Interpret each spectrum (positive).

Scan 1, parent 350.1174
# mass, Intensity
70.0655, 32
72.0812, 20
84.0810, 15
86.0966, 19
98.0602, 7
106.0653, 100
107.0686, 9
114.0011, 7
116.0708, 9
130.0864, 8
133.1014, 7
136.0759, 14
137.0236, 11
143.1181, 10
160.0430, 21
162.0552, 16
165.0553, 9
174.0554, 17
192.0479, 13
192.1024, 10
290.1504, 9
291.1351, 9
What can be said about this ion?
[M+H]+ of C16H19N3O4S; probably Ampicillin, CC1(C)SC2C(NC(=O)C(N)c3ccccc3)C(=O)N2C1C(=O)O or a near isomer. Confidence 0.76. Eluted at 2.1 min.
Structure candidates for C16H19N3O4S [M+H]+, most likely first: Ampicillin, CC1(C)SC2C(NC(=O)C(N)c3ccccc3)C(=O)N2C1C(=O)O, p=46%; CC1(C)SC(=O)C(NC(=O)C(N)c2ccccc2)=CNC1C(=O)O, p=4%; not listed, p=50%
Assigned peaks: 70.0655 C4H8N+; 72.0812 C4H10N+; 84.0810 C5H10N+; 86.0966 C5H12N+; 98.0602 C5H8NO+; 106.0653 C7H8N+; 114.0011 C4H4NOS+; 116.0708 C5H10NO2+; 130.0864 C6H12NO2+; 133.1014 C10H13+; 136.0759 C8H10NO+; 137.0236 C7H5O3+; 143.1181 C7H15N2O+; 160.0430 C6H10NO2S+; 162.0552 C9H8NO2+; 165.0553 C9H9O3+; 174.0554 C10H8NO2+; 192.0479 C10H10NOS+; 192.1024 C11H14NO2+; 290.1504 C15H20N3O3+ (loss of COS); 291.1351 C15H19N2O4+ (loss of CHNS)

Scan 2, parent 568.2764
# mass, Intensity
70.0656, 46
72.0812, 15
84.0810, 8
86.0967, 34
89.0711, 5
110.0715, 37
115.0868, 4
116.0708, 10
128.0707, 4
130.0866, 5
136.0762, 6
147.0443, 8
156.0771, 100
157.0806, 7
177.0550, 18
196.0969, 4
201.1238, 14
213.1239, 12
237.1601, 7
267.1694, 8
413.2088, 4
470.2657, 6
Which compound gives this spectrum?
Low-mass fragments fit 156.0771 C6H10N3O2+, 136.0762 C8H10NO+, 116.0708 C5H10NO2+, 110.0715 C5H8N3+, 86.0967 C5H12N+, 84.0810 C5H10N+, 72.0812 C4H10N+, 70.0656 C4H8N+. Commonly read as 110.0715 (histidine immonium), 86.0967 (leucine or isoleucine immonium), 70.0656 (proline immonium), though other structures fit. Eluted at 2.2 min.

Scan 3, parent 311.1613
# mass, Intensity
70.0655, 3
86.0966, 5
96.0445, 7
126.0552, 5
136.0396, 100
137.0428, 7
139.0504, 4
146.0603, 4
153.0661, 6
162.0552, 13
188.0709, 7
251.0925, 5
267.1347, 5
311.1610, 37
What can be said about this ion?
Candidate ion formulas, none certain: C15H23N2O5+ (score 0.76, explains 83%). The first would be C15H22N2O5 as [M+H]+. If C15H23N2O5+: main product ions: 267.1347 C13H19N2O4+, 251.0925 C13H15O5+, 162.0552 C9H8NO2+, 153.0661 C7H9N2O2+, 146.0603 C9H8NO+, 139.0504 C6H7N2O2+, 136.0396 C7H6NO2+, 126.0552 C6H8NO2+, 96.0445 C5H6NO+, 86.0966 C5H12N+. Eluted at 2.2 min.

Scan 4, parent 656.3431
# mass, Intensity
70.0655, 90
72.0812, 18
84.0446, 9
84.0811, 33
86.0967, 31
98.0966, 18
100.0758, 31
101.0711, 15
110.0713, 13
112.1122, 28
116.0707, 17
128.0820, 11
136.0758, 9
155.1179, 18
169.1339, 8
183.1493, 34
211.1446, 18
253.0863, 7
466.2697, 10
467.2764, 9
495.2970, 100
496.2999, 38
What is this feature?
Low-mass fragments fit 169.1339 C9H17N2O+, 155.1179 C8H15N2O+, 136.0758 C8H10NO+, 128.0820 C5H10N3O+, 116.0707 C5H10NO2+, 112.1122 C7H14N+, 110.0713 C5H8N3+, 101.0711 C4H9N2O+, 100.0758 C5H10NO+, 98.0966 C6H12N+, 86.0967 C5H12N+, 84.0811 C5H10N+, 84.0446 C4H6NO+, 72.0812 C4H10N+, 70.0655 C4H8N+. Commonly read as 86.0967 (leucine or isoleucine immonium), 84.0811 (lysine or pipecolate immonium), 70.0655 (proline immonium), though other structures fit. Eluted at 2.3 min.

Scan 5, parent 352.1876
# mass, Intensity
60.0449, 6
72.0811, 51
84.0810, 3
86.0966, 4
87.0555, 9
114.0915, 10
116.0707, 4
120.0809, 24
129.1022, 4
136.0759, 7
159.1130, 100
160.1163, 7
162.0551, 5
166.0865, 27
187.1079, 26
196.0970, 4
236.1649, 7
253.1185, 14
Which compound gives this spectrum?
Tentatively Val-Ser-Phe, CC(C)C(N)C(=O)NC(CO)C(=O)NC(Cc1ccccc1)C(=O)O or a related isomer (C17H25N3O5, [M+H]+). Confidence 0.68. Eluted at 2.3 min.
Structure candidates for C17H25N3O5 [M+H]+, most likely first: Val-Ser-Phe, CC(C)C(N)C(=O)NC(CO)C(=O)NC(Cc1ccccc1)C(=O)O, p=68%; Ser-Val-Phe, CC(C)C(NC(=O)C(N)CO)C(=O)NC(Cc1ccccc1)C(=O)O, p=4%; not listed, p=28%
Assigned peaks: 60.0449 C2H6NO+; 72.0811 C4H10N+; 87.0555 C3H7N2O+; 114.0915 C6H12NO+; 120.0809 C8H10N+; 136.0759 C8H10NO+; 159.1130 C7H15N2O2+; 162.0551 C9H8NO2+; 166.0865 C9H12NO2+; 187.1079 C8H15N2O3+; 236.1649 C14H22NO2+; 253.1185 C12H17N2O4+ (loss of C5H9NO)

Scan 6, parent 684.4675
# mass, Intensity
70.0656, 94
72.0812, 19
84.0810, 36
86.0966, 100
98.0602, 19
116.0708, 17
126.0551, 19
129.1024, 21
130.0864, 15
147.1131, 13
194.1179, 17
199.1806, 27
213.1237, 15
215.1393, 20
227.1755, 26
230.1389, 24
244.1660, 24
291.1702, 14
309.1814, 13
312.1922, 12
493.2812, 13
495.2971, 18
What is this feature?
Ion C33H62N7O8+, likely [M+H]+ of C33H61N7O8; structure open. Class: Polypeptides. This scan alone may not settle the call. Confidence 0.86. Eluted at 2.3 min.
Assigned peaks: 70.0656 C4H8N+; 72.0812 C4H10N+; 84.0810 C5H10N+; 86.0966 C5H12N+; 98.0602 C5H8NO+; 116.0708 C5H10NO2+; 126.0551 C6H8NO2+; 129.1024 C6H13N2O+; 130.0864 C6H12NO2+; 147.1131 C6H15N2O2+; 194.1179 C11H16NO2+; 199.1806 C11H23N2O+; 213.1237 C10H17N2O3+; 215.1393 C10H19N2O3+; 227.1755 C12H23N2O2+; 230.1389 C11H20NO4+; 244.1660 C11H22N3O3+; 291.1702 C16H23N2O3+; 309.1814 C16H25N2O4+; 312.1922 C15H26N3O4+; 493.2812 C27H41O8+; 495.2971 C27H43O8+

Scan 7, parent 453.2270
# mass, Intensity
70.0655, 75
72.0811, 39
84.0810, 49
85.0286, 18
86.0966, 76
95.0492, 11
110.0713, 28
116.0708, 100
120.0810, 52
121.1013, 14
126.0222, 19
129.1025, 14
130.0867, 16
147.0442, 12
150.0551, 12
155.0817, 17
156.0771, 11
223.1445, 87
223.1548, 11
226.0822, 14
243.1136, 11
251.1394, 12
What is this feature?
Low-mass fragments fit 156.0771 C6H10N3O2+, 155.0817 C7H11N2O2+, 130.0867 C6H12NO2+, 129.1025 C6H13N2O+, 120.0810 C8H10N+, 116.0708 C5H10NO2+, 110.0713 C5H8N3+, 95.0492 C6H7O+, 86.0966 C5H12N+, 85.0286 C4H5O2+, 84.0810 C5H10N+, 72.0811 C4H10N+, 70.0655 C4H8N+. Commonly read as 120.0810 (phenylalanine immonium), 110.0713 (histidine immonium), 86.0966 (leucine or isoleucine immonium), though other structures fit. Eluted at 2.4 min.

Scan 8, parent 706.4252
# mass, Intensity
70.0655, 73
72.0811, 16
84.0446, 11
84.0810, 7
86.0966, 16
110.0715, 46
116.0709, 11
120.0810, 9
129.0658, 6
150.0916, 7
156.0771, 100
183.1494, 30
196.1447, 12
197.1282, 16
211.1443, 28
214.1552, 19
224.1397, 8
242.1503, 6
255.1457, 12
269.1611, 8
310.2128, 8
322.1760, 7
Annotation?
Low-mass fragments fit 156.0771 C6H10N3O2+, 150.0916 C9H12NO+, 129.0658 C5H9N2O2+, 120.0810 C8H10N+, 116.0709 C5H10NO2+, 110.0715 C5H8N3+, 86.0966 C5H12N+, 84.0810 C5H10N+, 84.0446 C4H6NO+, 72.0811 C4H10N+, 70.0655 C4H8N+. Commonly read as 110.0715 (histidine immonium), 86.0966 (leucine or isoleucine immonium), 70.0655 (proline immonium), though other structures fit. Eluted at 2.4 min.

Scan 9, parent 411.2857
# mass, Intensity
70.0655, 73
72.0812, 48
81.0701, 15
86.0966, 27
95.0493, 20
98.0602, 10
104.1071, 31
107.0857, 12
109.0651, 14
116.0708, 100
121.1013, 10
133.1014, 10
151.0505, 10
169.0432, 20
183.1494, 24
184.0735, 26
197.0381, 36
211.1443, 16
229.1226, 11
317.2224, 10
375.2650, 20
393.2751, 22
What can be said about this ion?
Ion C22H39N2O5+, likely [M+H]+ of C22H38N2O5; structure open. This scan alone may not settle the call. Confidence 0.76. Eluted at 2.5 min.
Assigned peaks: 70.0655 C4H8N+; 72.0812 C4H10N+; 81.0701 C6H9+; 86.0966 C5H12N+; 95.0493 C6H7O+; 98.0602 C5H8NO+; 104.1071 C5H14NO+; 107.0857 C8H11+; 109.0651 C7H9O+; 116.0708 C5H10NO2+; 133.1014 C10H13+; 151.0505 C7H7N2O2+; 183.1494 C10H19N2O+; 184.0735 C9H12O4+•; 211.1443 C11H19N2O2+; 317.2224 C19H29N2O2+ (loss of C3H10O3); 375.2650 C22H35N2O3+ (loss of 2 H2O); 393.2751 C22H37N2O4+ (loss of H2O)

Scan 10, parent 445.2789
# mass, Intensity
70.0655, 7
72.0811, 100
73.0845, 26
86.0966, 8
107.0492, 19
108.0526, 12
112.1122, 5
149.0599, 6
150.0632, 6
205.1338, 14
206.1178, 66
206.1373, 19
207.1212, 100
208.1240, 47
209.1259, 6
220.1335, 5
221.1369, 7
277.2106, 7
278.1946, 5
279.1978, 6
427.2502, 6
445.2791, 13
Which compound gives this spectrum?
Low-mass fragments fit 112.1122 C7H14N+, 107.0492 C7H7O+, 86.0966 C5H12N+, 72.0811 C4H10N+, 70.0655 C4H8N+. Eluted at 2.5 min.

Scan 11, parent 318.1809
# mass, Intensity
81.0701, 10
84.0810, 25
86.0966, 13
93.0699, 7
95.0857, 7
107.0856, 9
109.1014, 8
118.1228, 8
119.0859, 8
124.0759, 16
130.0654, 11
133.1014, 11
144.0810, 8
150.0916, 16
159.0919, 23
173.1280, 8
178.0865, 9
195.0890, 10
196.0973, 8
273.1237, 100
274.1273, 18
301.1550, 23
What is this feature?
Tentative composition C17H24N3O3+. Confidence 0.69. Eluted at 2.7 min.
Assigned peaks: 81.0701 C6H9+; 84.0810 C5H10N+; 86.0966 C5H12N+; 93.0699 C7H9+; 95.0857 C7H11+; 107.0856 C8H11+; 109.1014 C8H13+; 118.1228 C6H16NO+; 119.0859 C9H11+; 124.0759 C7H10NO+; 130.0654 C9H8N+; 133.1014 C10H13+; 144.0810 C10H10N+; 150.0916 C9H12NO+; 159.0919 C10H11N2+; 173.1280 C8H17N2O2+; 178.0865 C10H12NO2+; 195.0890 C10H13NO3+•; 196.0973 C10H14NO3+; 273.1237 C15H17N2O3+ (loss of C2H7N); 301.1550 C17H21N2O3+ (loss of NH3)

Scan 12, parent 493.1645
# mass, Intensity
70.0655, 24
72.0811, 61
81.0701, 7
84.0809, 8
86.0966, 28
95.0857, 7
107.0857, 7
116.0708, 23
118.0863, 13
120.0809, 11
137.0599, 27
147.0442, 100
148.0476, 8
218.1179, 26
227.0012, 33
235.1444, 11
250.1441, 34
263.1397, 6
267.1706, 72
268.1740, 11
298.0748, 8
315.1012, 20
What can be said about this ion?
Candidate ion formulas, none certain: C23H29N2O8S+ (score 0.58, explains 97%). The first would be C23H28N2O8S as [M+H]+. If C23H29N2O8S+: fragments: 298.0748 C13H16NO5S+, 267.1706 C14H23N2O3+, 263.1397 C14H19N2O3+, 250.1441 C14H20NO3+, 235.1444 C13H19N2O2+, 227.0012 C9H7O5S+, 218.1179 C13H16NO2+, 147.0442 C9H7O2+, 137.0599 C8H9O2+, 120.0809 C8H10N+, 118.0863 C5H12NO2+, 116.0708 C5H10NO2+, 107.0857 C8H11+, 95.0857 C7H11+, 86.0966 C5H12N+, 84.0809 C5H10N+, 81.0701 C6H9+, 72.0811 C4H10N+, 70.0655 C4H8N+. Eluted at 2.8 min.

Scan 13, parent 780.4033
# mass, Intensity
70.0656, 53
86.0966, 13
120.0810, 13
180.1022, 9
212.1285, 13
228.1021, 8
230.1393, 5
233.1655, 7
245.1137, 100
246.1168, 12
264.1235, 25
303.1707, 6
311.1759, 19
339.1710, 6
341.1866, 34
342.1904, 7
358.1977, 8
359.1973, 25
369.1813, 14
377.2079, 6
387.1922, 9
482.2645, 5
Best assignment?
Low-mass fragments fit 120.0810 C8H10N+, 86.0966 C5H12N+, 70.0656 C4H8N+. Commonly read as 70.0656 (proline immonium), though other structures fit. Eluted at 2.8 min.

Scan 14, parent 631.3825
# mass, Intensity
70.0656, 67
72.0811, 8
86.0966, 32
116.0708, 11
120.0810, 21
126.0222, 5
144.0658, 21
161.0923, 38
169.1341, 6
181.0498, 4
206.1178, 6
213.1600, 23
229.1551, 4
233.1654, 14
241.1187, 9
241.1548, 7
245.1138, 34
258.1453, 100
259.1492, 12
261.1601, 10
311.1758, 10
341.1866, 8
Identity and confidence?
Candidate ion formulas, none certain: C32H51N6O7+ (score 0.13, explains 97%). Low-mass fragments fit 169.1341 C9H17N2O+, 161.0923 C6H13N2O3+, 144.0658 C6H10NO3+, 120.0810 C8H10N+, 116.0708 C5H10NO2+, 86.0966 C5H12N+, 72.0811 C4H10N+, 70.0656 C4H8N+. Commonly read as 120.0810 (phenylalanine immonium), 70.0656 (proline immonium), though other structures fit. Eluted at 3.0 min.

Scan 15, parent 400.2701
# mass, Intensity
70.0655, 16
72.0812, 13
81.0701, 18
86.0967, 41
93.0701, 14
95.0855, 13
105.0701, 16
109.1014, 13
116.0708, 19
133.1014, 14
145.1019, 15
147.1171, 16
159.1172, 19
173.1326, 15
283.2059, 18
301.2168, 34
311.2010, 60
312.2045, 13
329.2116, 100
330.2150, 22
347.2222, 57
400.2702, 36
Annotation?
Tentative composition C21H38NO6+. Confidence 0.89. Eluted at 3.0 min.
Assigned peaks: 81.0701 C6H9+; 93.0701 C7H9+; 95.0855 C7H11+; 105.0701 C8H9+; 109.1014 C8H13+; 133.1014 C10H13+; 145.1019 C11H13+; 147.1171 C11H15+; 159.1172 C12H15+; 173.1326 C13H17+; 283.2059 C20H27O+; 301.2168 C20H29O2+ (loss of CH9NO4); 311.2010 C21H27O2+ (loss of H11NO4); 329.2116 C21H29O3+ (loss of H9NO3); 347.2222 C21H31O4+ (loss of 2 H2O + NH3); 400.2702 C21H38NO6+ precursor

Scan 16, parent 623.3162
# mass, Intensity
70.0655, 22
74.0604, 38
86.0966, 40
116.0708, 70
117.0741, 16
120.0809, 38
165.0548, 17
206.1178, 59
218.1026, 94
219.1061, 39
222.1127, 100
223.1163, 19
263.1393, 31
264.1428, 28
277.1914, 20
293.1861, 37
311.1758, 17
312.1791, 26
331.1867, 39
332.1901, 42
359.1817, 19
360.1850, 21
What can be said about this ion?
Low-mass fragments fit 120.0809 C8H10N+, 116.0708 C5H10NO2+, 86.0966 C5H12N+, 74.0604 C3H8NO+, 70.0655 C4H8N+. Commonly read as 120.0809 (phenylalanine immonium), 86.0966 (leucine or isoleucine immonium), 70.0655 (proline immonium), though other structures fit. Eluted at 3.0 min.

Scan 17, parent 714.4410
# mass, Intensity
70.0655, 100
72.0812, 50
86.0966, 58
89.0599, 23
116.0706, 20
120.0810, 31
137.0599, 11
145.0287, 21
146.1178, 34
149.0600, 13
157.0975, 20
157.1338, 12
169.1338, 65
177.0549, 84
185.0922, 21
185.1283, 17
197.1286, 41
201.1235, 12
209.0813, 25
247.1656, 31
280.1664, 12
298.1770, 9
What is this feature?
Low-mass fragments fit 169.1338 C9H17N2O+, 157.1338 C8H17N2O+, 157.0975 C7H13N2O2+, 146.1178 C7H16NO2+, 137.0599 C8H9O2+, 120.0810 C8H10N+, 116.0706 C5H10NO2+, 89.0599 C4H9O2+, 86.0966 C5H12N+, 72.0812 C4H10N+, 70.0655 C4H8N+. Commonly read as 120.0810 (phenylalanine immonium), 89.0599 (polyethylene glycol unit), 86.0966 (leucine or isoleucine immonium), though other structures fit. Eluted at 3.0 min.

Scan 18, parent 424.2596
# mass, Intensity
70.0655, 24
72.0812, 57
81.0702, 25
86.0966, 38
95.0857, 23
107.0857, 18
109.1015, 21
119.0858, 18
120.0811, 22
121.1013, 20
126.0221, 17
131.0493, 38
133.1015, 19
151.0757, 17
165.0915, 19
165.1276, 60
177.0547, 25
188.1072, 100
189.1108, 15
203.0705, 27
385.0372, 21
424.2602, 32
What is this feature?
Ion C25H34N3O3+, likely [M+H]+ of C25H33N3O3; structure open. Confidence 0.88. Eluted at 3.0 min.
Assigned peaks: 70.0655 C4H8N+; 72.0812 C4H10N+; 81.0702 C6H9+; 86.0966 C5H12N+; 95.0857 C7H11+; 107.0857 C8H11+; 109.1015 C8H13+; 119.0858 C9H11+; 120.0811 C8H10N+; 131.0493 C9H7O+; 133.1015 C10H13+; 151.0757 C9H11O2+; 165.0915 C10H13O2+; 165.1276 C11H17O+; 177.0547 C10H9O3+; 188.1072 C12H14NO+; 203.0705 C12H11O3+; 424.2602 C25H34N3O3+ precursor

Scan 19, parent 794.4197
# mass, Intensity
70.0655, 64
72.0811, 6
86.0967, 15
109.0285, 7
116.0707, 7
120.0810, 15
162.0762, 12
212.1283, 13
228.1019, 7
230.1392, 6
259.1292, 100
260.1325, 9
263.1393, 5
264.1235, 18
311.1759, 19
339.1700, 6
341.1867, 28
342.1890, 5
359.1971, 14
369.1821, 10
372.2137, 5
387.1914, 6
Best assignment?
Low-mass fragments fit 162.0762 C6H12NO4+, 120.0810 C8H10N+, 116.0707 C5H10NO2+, 109.0285 C6H5O2+, 86.0967 C5H12N+, 72.0811 C4H10N+, 70.0655 C4H8N+. Commonly read as 120.0810 (phenylalanine immonium), 86.0967 (leucine or isoleucine immonium), 70.0655 (proline immonium), though other structures fit. Eluted at 3.1 min.

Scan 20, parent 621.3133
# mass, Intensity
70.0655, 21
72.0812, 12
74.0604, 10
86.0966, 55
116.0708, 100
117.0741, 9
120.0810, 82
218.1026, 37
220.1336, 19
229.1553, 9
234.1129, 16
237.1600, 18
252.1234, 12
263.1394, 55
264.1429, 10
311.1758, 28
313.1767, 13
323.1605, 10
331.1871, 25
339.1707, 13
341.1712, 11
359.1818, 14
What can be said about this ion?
Ion C30H45N4O10+, likely [M+H]+ of C30H44N4O10; structure open. Confidence 0.75. Eluted at 3.1 min.
Assigned peaks: 70.0655 C4H8N+; 72.0812 C4H10N+; 74.0604 C3H8NO+; 86.0966 C5H12N+; 116.0708 C5H10NO2+; 120.0810 C8H10N+; 218.1026 C9H16NO5+; 220.1336 C13H18NO2+; 229.1553 C11H21N2O3+; 234.1129 C13H16NO3+; 237.1600 C13H21N2O2+; 252.1234 C13H18NO4+; 263.1394 C14H19N2O3+; 311.1758 C19H23N2O2+; 313.1767 C15H25N2O5+; 323.1605 C16H23N2O5+; 331.1871 C15H27N2O6+; 339.1707 C20H23N2O3+; 341.1712 C16H25N2O6+; 359.1818 C16H27N2O7+

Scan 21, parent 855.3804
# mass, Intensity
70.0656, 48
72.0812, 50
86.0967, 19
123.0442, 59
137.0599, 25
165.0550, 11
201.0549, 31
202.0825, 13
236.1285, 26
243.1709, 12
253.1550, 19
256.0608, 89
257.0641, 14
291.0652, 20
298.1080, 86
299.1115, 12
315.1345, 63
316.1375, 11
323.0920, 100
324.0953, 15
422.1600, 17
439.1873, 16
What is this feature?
Low-mass fragments fit 137.0599 C8H9O2+, 123.0442 C7H7O2+, 86.0967 C5H12N+, 72.0812 C4H10N+, 70.0656 C4H8N+. Commonly read as 86.0967 (leucine or isoleucine immonium), 70.0656 (proline immonium), though other structures fit. Eluted at 3.1 min.

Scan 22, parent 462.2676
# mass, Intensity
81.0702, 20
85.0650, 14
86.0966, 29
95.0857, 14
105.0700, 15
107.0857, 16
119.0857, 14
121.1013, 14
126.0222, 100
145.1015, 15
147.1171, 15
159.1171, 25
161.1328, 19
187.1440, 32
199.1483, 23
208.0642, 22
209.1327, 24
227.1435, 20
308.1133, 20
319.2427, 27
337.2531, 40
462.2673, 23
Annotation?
Tentative composition C26H40NO4S+. Confidence 0.64. Eluted at 3.1 min.
Assigned peaks: 81.0702 C6H9+; 85.0650 C5H9O+; 86.0966 C5H12N+; 95.0857 C7H11+; 105.0700 C8H9+; 107.0857 C8H11+; 119.0857 C9H11+; 126.0222 C2H8NO3S+; 145.1015 C11H13+; 147.1171 C11H15+; 159.1171 C12H15+; 161.1328 C12H17+; 199.1483 C15H19+; 208.0642 C7H14NO4S+; 209.1327 C16H17+; 227.1435 C16H19O+; 319.2427 C24H31+; 337.2531 C24H33O+; 462.2673 C26H40NO4S+ precursor

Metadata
Source: Mus musculus
Mass spectrometer: Q Exactive
Preparation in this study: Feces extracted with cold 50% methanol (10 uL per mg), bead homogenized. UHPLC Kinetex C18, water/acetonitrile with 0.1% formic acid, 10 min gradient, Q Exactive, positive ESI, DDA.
Material: feces
Method: C18 positive mode DDA Q Exactive
Dataset: Maternal Infant Mouse Antibiotics
